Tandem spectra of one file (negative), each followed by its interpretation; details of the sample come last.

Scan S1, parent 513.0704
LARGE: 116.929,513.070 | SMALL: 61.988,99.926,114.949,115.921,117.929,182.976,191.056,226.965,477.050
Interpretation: Reads as inorganic or metal-containing ion. Estimated probability 0.80. Collision energy 27.5.

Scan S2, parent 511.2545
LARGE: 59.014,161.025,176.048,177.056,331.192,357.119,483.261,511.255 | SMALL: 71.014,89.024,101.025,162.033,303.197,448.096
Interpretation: Best ion formula, uncertain: C26H39O10-. Estimated probability 0.83. Collision energy 27.5.
Ranked candidates for C26H40O10 [M-H]-: 3-O-beta-D-Glucopyranosylandrographolide, C=C1CCC2C(C)(CO)C(OC3OC(CO)C(O)C(O)C3O)CCC2(C)C1CC=C1C(=O)OCC1O 0.09; C=C1C2CC(O)C3C4(C)CCCC(C)(C(=O)O)C4CC(OC4OC(CO)C(O)C(O)C4O)C3(C2)C1O 0.05; something else 0.86
Fragment ions: 511.255 = C26H39O10- (precursor); 483.261 = C25H39O9- loss of CO; 357.119 = C16H21O9- loss of C10H18O; 331.192 = C20H27O4- loss of C6H12O6; 303.197 = C19H27O3-; 177.056 = C10H9O3-; 176.048 = C10H8O3-•; 162.033 = C9H6O3-•; 161.025 = C9H5O3-; 101.025 = C4H5O3-; 89.024 = C3H5O3-; 71.014 = C3H3O2-; 59.014 = C2H3O2-

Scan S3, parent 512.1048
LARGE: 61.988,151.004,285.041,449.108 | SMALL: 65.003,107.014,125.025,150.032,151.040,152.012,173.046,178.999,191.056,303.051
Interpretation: Tentative formulas, best first: C21H22NO14- (97% of fragment height). Assuming C21H22NO14-: fragment formulas: 303.051 C15H11O7-, 285.041 C15H9O6-, 191.056 C7H11O6-, 151.040 C8H7O3-, 125.025 C6H5O3-, 65.003 C4HO-. Collision energy 27.5.

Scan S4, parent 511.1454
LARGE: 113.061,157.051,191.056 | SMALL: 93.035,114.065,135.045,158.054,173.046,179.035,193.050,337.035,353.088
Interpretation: Fragments with one fitting formula: 157.051 C7H9O4-, 113.061 C6H9O2-. Collision energy 27.5.

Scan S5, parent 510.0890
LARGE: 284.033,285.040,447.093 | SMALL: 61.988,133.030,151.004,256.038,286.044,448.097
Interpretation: Tentative formulas, best first: C25H21ClN3O5S- (98% of fragment height). Collision energy 27.5.

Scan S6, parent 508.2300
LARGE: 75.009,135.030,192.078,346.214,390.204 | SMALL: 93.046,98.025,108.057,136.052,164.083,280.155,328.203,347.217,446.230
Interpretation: Fragments with one fitting formula: 108.057 C5H6N3-, 98.025 C4H4NO2-, 93.046 C5H5N2-, 75.009 C2H3O3-. Tentative formulas, best first: C24H34N3O9- (92% of fragment height); C25H38N3O4S2- (97% of fragment height). Collision energy 27.5.

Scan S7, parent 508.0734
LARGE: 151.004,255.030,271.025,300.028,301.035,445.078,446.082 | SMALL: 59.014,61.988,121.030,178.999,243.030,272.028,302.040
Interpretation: Fragments with one fitting formula: 59.014 C2H3O2-. Collision energy 27.5.

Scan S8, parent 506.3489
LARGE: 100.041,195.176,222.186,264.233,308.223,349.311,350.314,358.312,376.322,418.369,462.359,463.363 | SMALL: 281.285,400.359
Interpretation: Precursor loses CO2 to 462.359. Tentative formulas, best first: C29H48NO6- (89% of fragment height). Top candidate: [M-H]- of C29H49NO6. Assuming C29H48NO6-: fragments: 462.359 C28H48NO4-, 418.369 C27H48NO2-, 400.359 C27H46NO-, 376.322 C24H42NO2-, 358.312 C24H40NO-, 349.311 C23H41O2-, 308.223 C18H30NO3-, 281.285 C19H37O-, 264.233 C17H30NO-, 222.186 C14H24NO-, 195.176 C13H23O-, 100.041 C4H6NO2-. Collision energy 27.5.

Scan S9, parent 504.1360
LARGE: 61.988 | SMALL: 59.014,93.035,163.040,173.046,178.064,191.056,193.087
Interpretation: Tentative formulas, best first: C20H26NO14- (97% of fragment height); C21H30NO9S2- (97% of fragment height). Assuming C20H26NO14-: assigned ions: 193.087 C11H13O3-, 191.056 C7H11O6-, 163.040 C9H7O3-. Collision energy 27.5.

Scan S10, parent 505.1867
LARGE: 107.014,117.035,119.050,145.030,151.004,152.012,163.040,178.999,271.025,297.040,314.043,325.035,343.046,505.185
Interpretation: Best ion formula, uncertain: C29H29O8-. Estimated probability 0.59. Collision energy 27.5.
Ranked candidates for C29H30O8 [M-H]-: Lariciresinol p-coumarate, COc1cc(CC2COC(c3ccc(O)c(OC)c3)C2COC(=O)C=Cc2ccc(O)cc2)ccc1O 0.19; COc1cc(C2c3cc(O)c(OC)cc3CC(CO)C2COC(=O)C=Cc2ccc(O)cc2)ccc1O 0.03; something else 0.78
Fragment ions: 505.185 = C29H29O8- (precursor); 343.046 = C17H11O8- loss of C12H18; 325.035 = C17H9O7- loss of C12H20O; 314.043 = C16H10O7-•; 297.040 = C16H9O6-; 163.040 = C9H7O3-; 152.012 = C7H4O4-•; 145.030 = C9H5O2-; 119.050 = C8H7O-; 117.035 = C8H5O-

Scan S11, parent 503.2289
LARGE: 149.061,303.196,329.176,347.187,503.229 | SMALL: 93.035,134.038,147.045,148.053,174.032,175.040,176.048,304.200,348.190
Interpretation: Best ion formula, uncertain: C27H35O9-. Estimated probability 0.59. Collision energy 27.5.
Fragment ions: 503.229 = C27H35O9- (precursor); 347.187 = C20H27O5- loss of C7H8O4; 329.176 = C20H25O4- loss of C7H10O5; 303.196 = C19H27O3-; 175.040 = C10H7O3-; 149.061 = C9H9O2-; 148.053 = C9H8O2-•; 147.045 = C9H7O2-; 134.038 = C8H6O2-•; 93.035 = C6H5O-

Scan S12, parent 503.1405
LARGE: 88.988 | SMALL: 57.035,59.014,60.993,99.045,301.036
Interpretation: Tentative formulas, best first: C25H29O7P2- (96% of fragment height). Collision energy 27.5.

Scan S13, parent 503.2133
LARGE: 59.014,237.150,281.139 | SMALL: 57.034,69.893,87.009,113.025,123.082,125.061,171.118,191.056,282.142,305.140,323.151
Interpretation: [M+CH3COO]- of C21H32O10; probably CC(C=CC1(O)C2(C)COC1(C)CC(O)C2)=CC(=O)OC1OC(CO)C(O)C(O)C1O or a near isomer. Estimated probability 0.77. Collision energy 27.5.
Ranked candidates for C21H32O10 [M+CH3COO]-: CC(C=CC1(O)C2(C)COC1(C)CC(O)C2)=CC(=O)OC1OC(CO)C(O)C(O)C1O 0.30; dihydrophaseic acid 4-O-glucoside, CC(C=CC1(O)C2(C)COC1(C)CC(OC1OC(CO)C(O)C(O)C1O)C2)=CC(=O)O 0.12; CC1C2(OC3OC(CO)C(O)C(O)C3O)CC34CC(=O)OC3(CC(O)C4C)C1(C)CO2 0.03; something else 0.55
Fragment ions: 323.151 = C17H23O6- loss of C6H12O6; 305.140 = C17H21O5- loss of C6H14O7; 281.139 = C15H21O5-; 237.150 = C14H21O3-; 191.056 = C7H11O6-; 171.118 = C13H15-; 125.061 = C7H9O2-; 123.082 = C8H11O-; 113.025 = C5H5O3-; 87.009 = C3H3O3-; 59.014 = C2H3O2-; 57.034 = C3H5O-

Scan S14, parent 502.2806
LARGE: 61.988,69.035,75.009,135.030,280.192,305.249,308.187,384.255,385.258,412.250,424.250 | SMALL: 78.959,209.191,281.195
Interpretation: Best ion formula, uncertain: C28H40NO7-. Estimated probability 0.57. Collision energy 27.5.
Fragment ions: 424.250 = C26H34NO4- loss of C2H6O3; 412.250 = C25H34NO4- loss of C3H6O3; 384.255 = C24H34NO3- loss of C4H6O4; 308.187 = C17H26NO4- loss of C11H14O3; 305.249 = C20H33O2- loss of C8H7NO5; 280.192 = C16H26NO3-; 209.191 = C14H25O-; 135.030 = C4H7O5-; 75.009 = C2H3O3-; 69.035 = C4H5O-

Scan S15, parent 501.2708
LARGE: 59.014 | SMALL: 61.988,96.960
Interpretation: Fragments with one fitting formula: 59.014 C2H3O2-. Tentative formulas, best first: C26H37N4O6- (85% of fragment height). Collision energy 27.5.

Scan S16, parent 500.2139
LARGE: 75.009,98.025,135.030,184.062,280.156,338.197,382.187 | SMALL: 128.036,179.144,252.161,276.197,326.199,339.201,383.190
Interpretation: Fragments with one fitting formula: 128.036 C5H6NO3-, 98.025 C4H4NO2-, 75.009 C2H3O3-. Tentative formulas, best first: C24H38NO6S2- (98% of fragment height). Collision energy 27.5.

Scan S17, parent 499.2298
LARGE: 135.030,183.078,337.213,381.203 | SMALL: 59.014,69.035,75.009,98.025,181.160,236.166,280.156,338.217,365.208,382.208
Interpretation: Tentative formulas, best first: C24H39N2O5S2- (100% of fragment height); C23H35N2O10- (94% of fragment height). Top candidate: [M-H]- of C24H40N2O5S2. Assuming C24H39N2O5S2-: fragments: 381.203 C20H33N2OS2-, 337.213 C18H29N2O4-, 183.078 C8H11N2O3-, 98.025 C4H4NO2-, 75.009 C2H3O3-, 69.035 C4H5O-, 59.014 C2H3O2-. Collision energy 27.5.

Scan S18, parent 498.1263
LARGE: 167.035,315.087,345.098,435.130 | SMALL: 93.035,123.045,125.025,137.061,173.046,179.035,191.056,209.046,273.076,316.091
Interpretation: Fragments with one fitting formula: 125.025 C6H5O3-, 123.045 C7H7O2-, 93.035 C6H5O-. Tentative formulas, best first: C21H24NO13- (95% of fragment height). Collision energy 27.5.

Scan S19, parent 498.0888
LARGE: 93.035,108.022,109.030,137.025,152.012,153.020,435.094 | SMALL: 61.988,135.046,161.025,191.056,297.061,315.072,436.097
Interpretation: Fragments with one fitting formula: 109.030 C6H5O2-, 93.035 C6H5O-. Collision energy 27.5.

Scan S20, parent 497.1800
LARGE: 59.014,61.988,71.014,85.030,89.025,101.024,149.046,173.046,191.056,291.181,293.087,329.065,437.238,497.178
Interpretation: Best ion formula, uncertain: C21H34ClO11-. Estimated probability 0.80. Collision energy 27.5.
Fragment ions: 497.178 = C21H34ClO11- (precursor); 329.065 = C11H18ClO9- loss of C10H16O2; 291.181 = C14H27O6-; 191.056 = C7H11O6-; 173.046 = C7H9O5-; 149.046 = C5H9O5-; 101.024 = C4H5O3-; 89.025 = C3H5O3-; 85.030 = C4H5O2-; 71.014 = C3H3O2-; 59.014 = C2H3O2-

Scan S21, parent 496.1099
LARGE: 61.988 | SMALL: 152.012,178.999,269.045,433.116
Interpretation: Tentative formulas, best first: C21H22NO13- (100% of fragment height). Collision energy 27.5.

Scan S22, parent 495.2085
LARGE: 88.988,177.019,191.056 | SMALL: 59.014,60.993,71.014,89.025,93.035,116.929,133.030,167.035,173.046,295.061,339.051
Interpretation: Best ion formula, uncertain: C21H35O13-. Estimated probability 0.66. Collision energy 27.5.
Fragment ions: 191.056 = C7H11O6-; 177.019 = C9H5O4-; 173.046 = C7H9O5-; 93.035 = C6H5O-; 89.025 = C3H5O3-; 88.988 = C2HO4-; 60.993 = CHO3-

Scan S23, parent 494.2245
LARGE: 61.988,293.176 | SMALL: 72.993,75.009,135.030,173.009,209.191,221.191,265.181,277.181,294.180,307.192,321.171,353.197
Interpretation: Tentative formulas, best first: C21H36NO12- (94% of fragment height). Assuming C21H36NO12-: fragment formulas: 321.171 C18H25O5-, 307.192 C18H27O4-, 293.176 C17H25O4-, 265.181 C16H25O3-, 209.191 C14H25O-, 135.030 C4H7O5-. Collision energy 27.5.

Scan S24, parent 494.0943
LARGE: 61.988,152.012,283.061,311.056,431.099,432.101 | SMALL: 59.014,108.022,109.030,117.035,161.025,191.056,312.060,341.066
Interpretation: Best ion formula, uncertain: C21H20NO13-. Estimated probability 0.69. Collision energy 27.5.
Fragment ions: 341.066 = C18H13O7- loss of C3H7NO6; 311.056 = C17H11O6- loss of C4H9NO7; 283.061 = C16H11O5-; 191.056 = C7H11O6-; 161.025 = C9H5O3-; 152.012 = C7H4O4-•; 117.035 = C8H5O-; 109.030 = C6H5O2-; 108.022 = C6H4O2-•; 59.014 = C2H3O2-

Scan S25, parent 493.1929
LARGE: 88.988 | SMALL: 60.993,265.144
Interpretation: Tentative formulas, best first: C21H33O13- (95% of fragment height); C22H29N4O9- (95% of fragment height). Assuming C21H33O13-: peaks explained: 88.988 C2HO4-, 60.993 CHO3-. Collision energy 27.5.

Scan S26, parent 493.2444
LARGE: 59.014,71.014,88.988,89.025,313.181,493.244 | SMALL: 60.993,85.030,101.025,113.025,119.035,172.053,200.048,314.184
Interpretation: C26H37O9-; most likely C26H38O9 as [M-H]-. No structure assigned. Estimated probability 0.76. Collision energy 27.5.
Fragment ions: 493.244 = C26H37O9- (precursor); 313.181 = C20H25O3- loss of C6H12O6; 119.035 = C4H7O4-; 113.025 = C5H5O3-; 101.025 = C4H5O3-; 89.025 = C3H5O3-; 88.988 = C2HO4-; 85.030 = C4H5O2-; 71.014 = C3H3O2-; 59.014 = C2H3O2-

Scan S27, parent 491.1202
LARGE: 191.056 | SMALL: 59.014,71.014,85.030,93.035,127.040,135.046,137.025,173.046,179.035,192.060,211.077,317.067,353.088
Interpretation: Tentative formulas, best first: C23H23O12- (92% of fragment height). Top candidate: [M-H]- of C23H24O12. Assuming C23H23O12-: fragments: 353.088 C16H17O9-, 317.067 C16H13O7-, 211.077 C14H11O2-, 191.056 C7H11O6-, 179.035 C9H7O4-, 173.046 C7H9O5-, 137.025 C7H5O3-, 135.046 C8H7O2-, 93.035 C6H5O-, 85.030 C4H5O2-. Collision energy 27.5.

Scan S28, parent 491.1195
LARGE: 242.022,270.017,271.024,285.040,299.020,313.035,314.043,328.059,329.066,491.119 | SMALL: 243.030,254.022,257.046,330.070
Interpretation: [M-H]- of C23H24O12; a weak lead is Betuletrin, COc1cc2oc(-c3ccc(O)cc3)c(OC3OC(CO)C(O)C(O)C3O)c(=O)c2c(O)c1OC or something close to it. Class: Flavonoids. Estimated probability 0.51. Collision energy 27.5.
Fragment ions: 491.119 = C23H23O12- (precursor); 329.066 = C17H13O7- loss of C6H10O5; 328.059 = C17H12O7-•; 314.043 = C16H10O7-•; 313.035 = C16H9O7- loss of C7H14O5; 285.040 = C15H9O6-; 257.046 = C14H9O5-; 243.030 = C13H7O5-

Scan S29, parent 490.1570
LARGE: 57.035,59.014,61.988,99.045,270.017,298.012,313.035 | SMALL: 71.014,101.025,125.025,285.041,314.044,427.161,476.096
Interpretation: Fragments with one fitting formula: 125.025 C6H5O3-, 101.025 C4H5O3-, 99.045 C5H7O2-, 71.014 C3H3O2-, 59.014 C2H3O2-, 57.035 C3H5O-. Collision energy 27.5.

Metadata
Study organism: Houttuynia cordata
Instrument: Q Exactive
Dataset: Reference metabolome of Houttuynia cordata, several tissues, redundant spectra removed
